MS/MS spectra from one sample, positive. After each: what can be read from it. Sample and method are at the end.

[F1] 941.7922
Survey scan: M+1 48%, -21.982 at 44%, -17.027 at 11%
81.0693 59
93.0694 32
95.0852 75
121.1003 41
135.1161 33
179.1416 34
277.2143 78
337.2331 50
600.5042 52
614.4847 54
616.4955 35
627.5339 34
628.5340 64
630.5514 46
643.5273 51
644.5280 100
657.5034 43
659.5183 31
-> Fragments with one fitting formula: 135.1161 C10H15+, 95.0852 C7H11+, 93.0694 C7H9+, 81.0693 C6H9+. Eluted at 13.9 min. CE 27.

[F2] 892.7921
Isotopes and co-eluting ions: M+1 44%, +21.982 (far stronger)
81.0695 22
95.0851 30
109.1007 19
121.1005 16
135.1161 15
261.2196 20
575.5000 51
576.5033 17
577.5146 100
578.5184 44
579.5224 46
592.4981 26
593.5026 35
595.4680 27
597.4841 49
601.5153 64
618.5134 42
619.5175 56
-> Composition C55H104NO7+; not identified further. Class: Glycerolipids. The selected precursor is its M+2 isotope peak. Confidence 0.91. Eluted at 13.9 min. CE 27.

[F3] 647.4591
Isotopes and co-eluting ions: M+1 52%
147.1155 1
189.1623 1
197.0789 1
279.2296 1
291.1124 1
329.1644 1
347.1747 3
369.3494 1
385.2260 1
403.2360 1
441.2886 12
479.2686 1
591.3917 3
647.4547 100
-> Losses from the precursor: C4H8 to 591.3917. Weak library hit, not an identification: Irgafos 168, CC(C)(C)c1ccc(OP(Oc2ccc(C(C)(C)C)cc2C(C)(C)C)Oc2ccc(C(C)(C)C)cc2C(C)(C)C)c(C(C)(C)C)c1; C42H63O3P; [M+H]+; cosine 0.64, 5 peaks. Eluted at 13.9 min. CE 27.

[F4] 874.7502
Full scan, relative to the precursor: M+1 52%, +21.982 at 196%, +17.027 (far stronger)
80.0491 52
81.0696 29 C6H9+
95.0850 32 C7H11+
107.0849 15 C8H11+
109.1006 25 C8H13+
121.1006 21 C9H13+
123.1163 18 C9H15+
135.1162 26 C10H15+
261.2201 27 C18H29O+
279.2303 25 C18H31O2+
339.2869 27 C21H39O3+
559.4699 15 C36H63O4+
561.4841 100 C36H65O4+
575.4628 15 C36H63O5+
577.4753 37 C36H65O5+
601.5177 26 C39H69O4+
615.4938 42 C39H67O5+
617.5090 45 C39H69O5+
-> Tentative composition C54H100NO7+. Class: Glycerolipids. Confidence 0.80. Eluted at 13.9 min. CE 27.

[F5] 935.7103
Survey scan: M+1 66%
81.0694 5 C6H9+
95.0850 7 C7H11+
277.2145 6 C18H29O2+
293.2094 12 C18H29O3+
294.2126 7
339.2873 8 C21H39O3+
341.3028 7 C21H41O3+
406.2171 5
603.5284 5
604.5329 9
605.5444 6
606.5499 11
618.5119 7
634.5074 13
635.5212 7 C39H71O6+
636.5217 11
867.6967 16
935.7016 100 precursor
-> Composition C57H100KO7+; not identified further. Class: Glycerolipids. This ion alone may not settle the call. Confidence 0.96. Eluted at 13.9 min. CE 27.

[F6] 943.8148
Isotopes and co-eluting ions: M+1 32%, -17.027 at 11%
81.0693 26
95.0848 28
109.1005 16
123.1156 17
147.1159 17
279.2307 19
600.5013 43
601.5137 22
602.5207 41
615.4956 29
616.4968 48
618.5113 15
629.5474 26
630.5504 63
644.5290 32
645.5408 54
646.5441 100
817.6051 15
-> Tentative composition C59H108NO7+. Eluted at 13.9 min. CE 27.

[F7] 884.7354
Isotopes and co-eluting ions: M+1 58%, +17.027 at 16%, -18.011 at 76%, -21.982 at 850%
81.0696 9 C6H9+
95.0851 11 C7H11+
107.0848 5 C8H11+
109.1007 7 C8H13+
121.1005 6 C9H13+
123.1158 5 C9H15+
135.1158 4 C10H15+
149.1312 4 C11H17+
163.1468 5 C12H19+
197.0796 24 C10H13O4+
198.0829 11
263.2348 7
337.2712 19
339.2863 4
587.4631 5
599.4995 100
601.5152 33
884.7302 15 precursor
-> Tentative composition C53H99NNaO7+. This ion alone may not settle the call. Confidence 0.90. Eluted at 13.9 min. CE 27.

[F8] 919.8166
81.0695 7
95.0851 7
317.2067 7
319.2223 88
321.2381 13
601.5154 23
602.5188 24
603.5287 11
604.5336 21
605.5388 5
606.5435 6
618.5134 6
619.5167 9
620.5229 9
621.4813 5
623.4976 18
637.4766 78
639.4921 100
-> Tentative composition C57H108NO7+. The selected precursor is its M+1 isotope peak. The spectrum may be mixed. Eluted at 13.9 min. CE 27.

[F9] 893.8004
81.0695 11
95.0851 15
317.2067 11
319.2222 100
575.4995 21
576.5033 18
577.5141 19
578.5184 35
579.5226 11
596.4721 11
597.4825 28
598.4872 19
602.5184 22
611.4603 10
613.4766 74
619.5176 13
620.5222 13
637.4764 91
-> Tentative composition C55H106NO7+. The selected precursor is its M+1 isotope peak. The spectrum may be mixed. Eluted at 13.9 min. CE 27.

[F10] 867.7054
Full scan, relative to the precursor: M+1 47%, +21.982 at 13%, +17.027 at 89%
81.0695 4 C6H9+
95.0852 6 C7H11+
109.1007 4 C8H13+
319.2224 7
550.4876 4
551.4943 8 C33H68NaO4+
552.5007 9
570.4554 6
575.4985 4
576.5039 7
578.5180 6
585.4451 4
593.5010 5
594.5059 4
598.4866 4
611.4608 8 C37H64NaO5+
639.4921 5 C39H68NaO5+
867.6992 100 precursor
-> Composition C53H96NaO7+; not identified further. Class: Glycerolipids. Confidence 0.90. Eluted at 13.9 min. CE 27.

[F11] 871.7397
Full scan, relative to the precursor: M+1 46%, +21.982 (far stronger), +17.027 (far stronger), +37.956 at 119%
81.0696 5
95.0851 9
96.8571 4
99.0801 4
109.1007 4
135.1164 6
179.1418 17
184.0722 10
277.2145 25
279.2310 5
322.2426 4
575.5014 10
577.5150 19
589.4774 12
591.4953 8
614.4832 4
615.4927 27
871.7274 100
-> Fragments with one fitting formula: 135.1164 C10H15+, 109.1007 C8H13+, 95.0851 C7H11+, 81.0696 C6H9+. Eluted at 13.9 min. CE 27.

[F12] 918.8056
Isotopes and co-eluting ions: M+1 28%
81.0695 22 C6H9+
95.0851 28 C7H11+
97.1007 13 C7H13+
109.1006 19 C8H13+
121.1005 15 C9H13+
135.1161 14 C10H15+
261.2196 15 C18H29O+
599.5001 18
601.5147 79 C39H69O4+
602.5188 47
603.5270 100 C39H71O4+
604.5341 35
605.5391 45
617.5079 24 C39H69O5+
618.5134 63
619.5178 86
620.5288 35
621.5327 39
-> Tentative composition C57H108NO7+. Class: Glycerolipids. Confidence 0.88. Eluted at 13.9 min. CE 27.

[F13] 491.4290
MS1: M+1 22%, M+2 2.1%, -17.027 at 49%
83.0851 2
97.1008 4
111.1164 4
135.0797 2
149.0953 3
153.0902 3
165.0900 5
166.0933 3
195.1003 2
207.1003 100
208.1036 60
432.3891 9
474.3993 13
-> [M+NH4]+ of C31H52O3; a weak lead is alpha-TOCHOPHERYL ACETATE, CC(=O)Oc1c(C)c(C)c2c(c1C)CCC(C)(CCCC(C)CCCC(C)CCCC(C)C)O2 or something close to it. Class: Prenol lipids. The selected precursor is its M+1 isotope peak. Confidence 0.58. Eluted at 13.9 min. CE 27.

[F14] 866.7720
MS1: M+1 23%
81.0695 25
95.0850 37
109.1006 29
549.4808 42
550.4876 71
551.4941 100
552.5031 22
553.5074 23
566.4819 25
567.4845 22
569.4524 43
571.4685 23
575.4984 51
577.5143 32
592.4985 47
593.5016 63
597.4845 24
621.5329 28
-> Composition C53H102NO7+; not identified further. Class: Glycerolipids. The selected precursor is its M+2 isotope peak. Confidence 0.91. Eluted at 13.9 min. CE 27.

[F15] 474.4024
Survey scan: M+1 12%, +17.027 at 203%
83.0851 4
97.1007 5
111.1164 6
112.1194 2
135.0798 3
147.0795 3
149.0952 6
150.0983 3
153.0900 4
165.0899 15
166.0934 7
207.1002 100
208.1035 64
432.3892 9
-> [M+H]+ of C31H52O3; a weak lead is alpha-TOCHOPHERYL ACETATE, CC(=O)Oc1c(C)c(C)c2c(c1C)CCC(C)(CCCC(C)CCCC(C)CCCC(C)C)O2 or something close to it. Class: Prenol lipids. The selected precursor is its M+1 isotope peak. Confidence 0.66. Eluted at 13.9 min. CE 27.

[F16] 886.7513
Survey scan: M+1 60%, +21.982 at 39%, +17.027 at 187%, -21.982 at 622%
81.0695 7 C6H9+
93.0694 3
95.0851 10 C7H11+
107.0849 3
109.1006 6 C8H13+
121.1006 4
123.1162 5 C9H15+
135.1162 4
137.1318 3
263.2350 6 C18H31O+
277.2142 3
337.2716 2
575.4996 6 C37H67O4+
589.4788 7 C37H65O5+
599.4995 100 C39H67O4+
601.5145 17 C39H69O4+
613.4788 3
818.6089 5
-> Tentative composition C55H100NO7+. Eluted at 14.0 min. CE 27.

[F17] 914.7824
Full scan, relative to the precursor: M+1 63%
81.0695 21 C6H9+
95.0851 29 C7H11+
109.1006 19 C8H13+
121.1005 14 C9H13+
123.1162 12 C9H15+
135.1161 16 C10H15+
147.1160 11 C11H15+
149.1316 11 C11H17+
163.1472 10 C12H19+
261.2196 19 C18H29O+
263.2353 14 C18H31O+
265.2509 10 C18H33O+
279.2300 22 C18H31O2+
337.2716 11 C21H37O3+
599.4998 38 C39H67O4+
601.5153 100 C39H69O4+
615.4947 58 C39H67O5+
617.5102 75 C39H69O5+
-> Tentative composition C57H104NO7+. Eluted at 14.0 min. CE 27.

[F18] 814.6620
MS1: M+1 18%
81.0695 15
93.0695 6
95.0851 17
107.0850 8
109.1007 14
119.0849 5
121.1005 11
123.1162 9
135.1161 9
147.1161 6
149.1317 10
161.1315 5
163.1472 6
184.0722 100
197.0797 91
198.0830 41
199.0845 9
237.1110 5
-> Fragments with one fitting formula: 163.1472 C12H19+, 149.1317 C11H17+, 147.1161 C11H15+, 135.1161 C10H15+, 123.1162 C9H15+, 121.1005 C9H13+, 109.1007 C8H13+, 107.0850 C8H11+, 95.0851 C7H11+, 93.0695 C7H9+, 81.0695 C6H9+. Eluted at 14.0 min. CE 27.

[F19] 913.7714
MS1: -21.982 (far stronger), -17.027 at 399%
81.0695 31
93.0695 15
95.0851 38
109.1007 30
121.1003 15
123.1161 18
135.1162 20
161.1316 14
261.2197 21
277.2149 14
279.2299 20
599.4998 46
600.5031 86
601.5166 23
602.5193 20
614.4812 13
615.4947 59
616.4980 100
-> Tentative composition C57H102NO7+. Eluted at 14.0 min. CE 27.

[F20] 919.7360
81.0695 5 C6H9+
95.0851 8 C7H11+
109.1007 5 C8H13+
121.1005 4 C9H13+
319.2223 13
600.5030 4
601.5121 10
602.5176 17
603.5234 20
604.5286 21
618.5137 5
619.5184 11 C37H72NaO5+
620.5245 14
621.5324 7
622.5361 6
637.4764 11
639.4920 16
919.7306 100 precursor
-> Tentative composition C57H100NaO7+. The spectrum may be mixed. Eluted at 14.0 min. CE 27.

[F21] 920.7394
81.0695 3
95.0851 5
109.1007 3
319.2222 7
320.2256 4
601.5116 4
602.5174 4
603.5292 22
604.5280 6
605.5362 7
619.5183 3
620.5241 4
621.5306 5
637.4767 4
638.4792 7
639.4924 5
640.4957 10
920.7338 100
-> Tentative composition C57H100NaO7+. Eluted at 14.0 min. CE 27.

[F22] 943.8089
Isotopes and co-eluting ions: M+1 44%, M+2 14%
81.0695 32 C6H9+
95.0852 40 C7H11+
109.1006 27 C8H13+
121.1008 17 C9H13+
123.1164 18 C9H15+
263.2355 23 C18H31O+
599.4980 38
600.5038 72
602.5176 25
615.4943 24
616.4980 52
627.5304 23
628.5342 44
629.5449 23
630.5487 41
644.5300 21
645.5413 39
646.5442 100
-> Tentative composition C58H107N2O7+. This ion alone may not settle the call. Confidence 0.72. Eluted at 14.0 min. CE 27.

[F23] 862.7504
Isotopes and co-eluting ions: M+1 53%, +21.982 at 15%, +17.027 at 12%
81.0695 34 C6H9+
95.0851 46 C7H11+
109.1006 35 C8H13+
121.1005 22 C9H13+
135.1160 28 C10H15+
261.2195 21 C18H29O+
277.2144 24 C18H29O2+
313.2714 20 C19H37O3+
547.4688 53 C35H63O4+
549.4842 100 C35H65O4+
551.5003 27 C35H67O4+
563.4632 50 C35H63O5+
565.4788 25 C35H65O5+
575.4998 78 C37H67O4+
576.5034 27
577.5104 59
589.4789 80 C37H65O5+
617.5100 52 C39H69O5+
-> Tentative composition C53H100NO7+. Eluted at 14.0 min. CE 27.

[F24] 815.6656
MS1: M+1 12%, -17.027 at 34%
81.0696 5 C6H9+
86.0961 3
93.0695 3
95.0851 6 C7H11+
107.0848 3
109.1007 5 C8H13+
121.1006 4
135.1160 3
149.1315 3
150.1349 2
163.1471 2
184.0721 100 C5H15NO4P+
185.0756 11
197.0796 25 C10H13O4+
198.0830 17
199.0844 6
519.4400 2
602.5209 2
-> A weak lead: PC O-38:3, C46H88NO7P, [M+NH4]+. This ion alone may not settle the call. Confidence 0.57. Eluted at 14.0 min. CE 27.

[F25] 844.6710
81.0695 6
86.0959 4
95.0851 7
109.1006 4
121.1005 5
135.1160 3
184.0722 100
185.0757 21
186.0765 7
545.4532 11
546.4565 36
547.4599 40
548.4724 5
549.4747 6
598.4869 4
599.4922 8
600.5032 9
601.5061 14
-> Probably PC 40:2, C48H92NO8P, as [M+H]+. The selected precursor is its M+2 isotope peak. Confidence 0.84. The spectrum may be mixed. Eluted at 14.0 min. CE 27.

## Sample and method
Organism or sample type: Helicoverpa armigera
Mass spectrometer: Thermo Fusion Tribrid Orbitrap
Study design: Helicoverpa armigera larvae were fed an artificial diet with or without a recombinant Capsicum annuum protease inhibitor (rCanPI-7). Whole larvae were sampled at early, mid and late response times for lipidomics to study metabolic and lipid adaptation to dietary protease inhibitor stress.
Run details: material: whole larvae; medium: artificial diet; method: positive mode; time: mid response (12-24 h); treatment: artificial diet with rCanPI-7 protease inhibitor
Dataset: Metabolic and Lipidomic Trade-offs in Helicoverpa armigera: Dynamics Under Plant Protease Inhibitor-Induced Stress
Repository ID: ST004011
